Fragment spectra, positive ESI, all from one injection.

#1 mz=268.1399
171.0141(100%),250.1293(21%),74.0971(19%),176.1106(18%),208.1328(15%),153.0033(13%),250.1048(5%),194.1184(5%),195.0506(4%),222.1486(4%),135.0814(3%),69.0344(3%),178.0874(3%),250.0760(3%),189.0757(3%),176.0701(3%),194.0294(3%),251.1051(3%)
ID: Neutral losses: H2O to 250.1293. Small ions: 74.0971 C4H12N+. RT 1.0 min.

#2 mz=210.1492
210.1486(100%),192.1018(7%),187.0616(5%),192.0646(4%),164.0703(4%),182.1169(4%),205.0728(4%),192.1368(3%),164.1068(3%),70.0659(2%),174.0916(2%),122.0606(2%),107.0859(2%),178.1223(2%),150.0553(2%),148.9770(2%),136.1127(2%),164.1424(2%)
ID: Composition C12H20NO2+; not identified further. This scan alone may not settle the call. RT 1.0 min.

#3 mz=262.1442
262.1442(100%) = precursor,114.0917(6%) = C6H12NO+,115.0952(5%),192.1017(4%) = C11H14NO2+ (loss of C4H6O),216.1018(3%) = C13H14NO2+ (loss of C2H6O),244.1331(3%) = C15H18NO2+ (loss of H2O),244.1747(2%),216.1376(2%),128.0706(2%) = C6H10NO2+,218.1177(2%) = C13H16NO2+ (loss of C2H4O),74.0971(2%) = C4H12N+,198.1287(1%) = C14H16N+ (loss of CH2O2 + H2O),215.1465(1%),146.0967(1%) = C10H12N+,202.0882(1%),245.1562(1%),222.0892(1%),202.1231(1%) = C13H16NO+ (loss of C2H4O2)
ID: C15H20NO3+; most likely C15H19NO3 as [M+H]+. No structure assigned. (p = 0.85). RT 1.0 min.

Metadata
Source given for the study: environmental samples
Acquired on: Q Exactive HF
Preparation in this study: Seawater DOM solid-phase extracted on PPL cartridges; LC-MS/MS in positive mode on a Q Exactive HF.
Method: LC-MS/MS positive mode, Q Exactive HF
Setting: incubation experiment E3
Material: seawater dissolved organic matter
Extract: PPL solid-phase extraction
Project: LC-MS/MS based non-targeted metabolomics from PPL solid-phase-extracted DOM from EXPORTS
